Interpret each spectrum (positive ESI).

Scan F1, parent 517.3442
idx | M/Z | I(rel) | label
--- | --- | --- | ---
1 | 85.101 | 8.5 | C6H13+
2 | 91.054 | 1.8 | 
3 | 189.031 | 3.7 | 
4 | 265.063 | 100.0 | C13H14O4P+
5 | 391.204 | 51.4 | C22H32O4P+ (loss of C9H18)
6 | 517.345 | 35.5 | precursor
Ion formula probably C31H50O4P+. Confidence 0.88. tR 12.7 min.

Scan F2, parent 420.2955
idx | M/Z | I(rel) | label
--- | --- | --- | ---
1 | 79.054 | 3.4 | 
2 | 81.070 | 4.3 | C6H9+
3 | 83.086 | 22.9 | C6H11+
4 | 93.070 | 5.0 | C7H9+
5 | 95.086 | 5.5 | C7H11+
6 | 97.101 | 20.5 | C7H13+
7 | 107.086 | 8.7 | C8H11+
8 | 109.101 | 6.0 | C8H13+
9 | 111.081 | 20.6 | C7H11O+
10 | 121.101 | 3.7 | 
11 | 125.096 | 33.9 | C8H13O+
12 | 127.112 | 9.0 | C8H15O+
13 | 135.081 | 7.9 | C9H11O+
14 | 139.075 | 12.0 | C8H11O2+
15 | 139.112 | 7.6 | C9H15O+
16 | 143.107 | 4.9 | C8H15O2+
17 | 153.091 | 6.5 | C9H13O2+
18 | 157.086 | 10.1 | C8H13O3+
19 | 171.102 | 3.7 | 
20 | 183.102 | 4.9 | C10H15O3+
21 | 189.112 | 41.1 | C9H17O4+
22 | 201.112 | 6.3 | C10H17O4+
23 | 201.149 | 35.3 | C11H21O3+
24 | 203.128 | 25.7 | C10H19O4+
25 | 215.128 | 100.0 | C11H19O4+
26 | 229.144 | 56.3 | C12H21O4+ (loss of C9H21NO3)
27 | 259.154 | 12.3 | C13H23O5+ (loss of C8H19NO2)
28 | 385.259 | 24.3 | C21H37O6+ (loss of H2O + NH3)
Ion formula probably C21H42NO7+. Confidence 0.83. tR 10.5 min.

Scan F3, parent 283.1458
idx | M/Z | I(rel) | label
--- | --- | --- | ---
1 | 81.070 | 11.0 | C6H9+
2 | 83.086 | 6.1 | C6H11+
3 | 89.060 | 22.0 | 
4 | 93.070 | 7.4 | C7H9+ (loss of C13H11Na)
5 | 95.086 | 13.7 | C7H11+ (loss of C13H9Na)
6 | 105.070 | 3.8 | C8H9+ (loss of C12H11Na)
7 | 107.086 | 9.1 | C8H11+ (loss of C12H9Na)
8 | 109.101 | 11.1 | C8H13+ (loss of C12H7Na)
9 | 119.085 | 5.9 | C9H11+ (loss of C11H9Na)
10 | 121.101 | 9.9 | C9H13+ (loss of C11H7Na)
11 | 123.117 | 6.8 | C9H15+ (loss of C11H5Na)
12 | 133.086 | 11.2 | 
13 | 133.101 | 5.0 | C10H13+ (loss of C10H7Na)
14 | 135.080 | 3.8 | 
15 | 135.117 | 5.2 | C10H15+ (loss of C10H5Na)
16 | 145.101 | 4.2 | C11H13+ (loss of C9H7Na)
17 | 149.132 | 5.7 | 
18 | 157.101 | 4.3 | C12H13+ (loss of C8H7Na)
19 | 159.117 | 5.3 | C12H15+ (loss of C8H5Na)
20 | 171.021 | 9.5 | 
21 | 209.133 | 4.9 | C16H17+ (loss of C4H3Na)
22 | 223.149 | 5.1 | C17H19+ (loss of C3HNa)
23 | 223.170 | 5.2 | 
24 | 227.084 | 56.1 | 
25 | 237.165 | 4.2 | 
26 | 242.284 | 6.3 | 
27 | 265.220 | 4.0 | 
28 | 283.146 | 100.0 | precursor
Ion formula probably C20H20Na+. This ion alone may not settle the call. Confidence 0.79. tR 10.5 min.

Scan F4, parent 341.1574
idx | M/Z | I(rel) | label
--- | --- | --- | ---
1 | 81.070 | 5.2 | C6H9+
2 | 93.070 | 4.9 | C7H9+
3 | 95.086 | 7.9 | C7H11+
4 | 97.065 | 4.1 | C6H9O+
5 | 105.070 | 6.2 | C8H9+
6 | 107.086 | 6.5 | C8H11+
7 | 109.065 | 5.0 | C7H9O+
8 | 109.101 | 5.7 | C8H13+
9 | 119.086 | 6.3 | C9H11+
10 | 121.101 | 5.8 | C9H13+
11 | 133.101 | 5.8 | C10H13+
12 | 135.080 | 5.0 | C9H11O+
13 | 145.102 | 4.6 | C11H13+ (loss of C4H13NaO7)
14 | 157.101 | 5.8 | C12H13+ (loss of C3H13NaO7)
15 | 159.117 | 4.0 | C12H15+ (loss of C3H11NaO7)
16 | 161.097 | 5.1 | C11H13O+ (loss of C4H13NaO6)
17 | 171.138 | 4.7 | C10H19O2+ (loss of C5H7NaO5)
18 | 172.141 | 9.9 | 
19 | 173.097 | 4.7 | C12H13O+ (loss of C3H13NaO6)
20 | 173.145 | 4.4 | 
21 | 174.147 | 5.0 | 
22 | 203.106 | 4.1 | C13H15O2+ (loss of C2H11NaO5)
23 | 281.155 | 4.4 | 
24 | 291.160 | 4.0 | 
25 | 296.295 | 22.5 | 
26 | 323.167 | 4.0 | 
27 | 323.201 | 6.1 | 
28 | 341.158 | 100.0 | precursor
Ion formula probably C15H26NaO7+. This ion alone may not settle the call. Confidence 0.83. tR 9.1 min.

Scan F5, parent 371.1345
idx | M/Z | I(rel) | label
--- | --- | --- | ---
1 | 87.044 | 4.4 | C4H7O2+
2 | 89.060 | 100.0 | C4H9O2+
3 | 107.070 | 1.5 | 
4 | 131.070 | 1.2 | 
5 | 133.086 | 57.2 | C6H13O3+
6 | 177.112 | 12.3 | C8H17O4+ (loss of C9H6O5)
7 | 221.139 | 1.1 | 
8 | 283.175 | 1.3 | 
9 | 327.201 | 1.1 | 
Ion formula probably C17H23O9+. This ion alone may not settle the call. Confidence 0.81. tR 3.6 min.

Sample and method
Source given for the study: environmental samples
Instrument: Q Exactive
Preparation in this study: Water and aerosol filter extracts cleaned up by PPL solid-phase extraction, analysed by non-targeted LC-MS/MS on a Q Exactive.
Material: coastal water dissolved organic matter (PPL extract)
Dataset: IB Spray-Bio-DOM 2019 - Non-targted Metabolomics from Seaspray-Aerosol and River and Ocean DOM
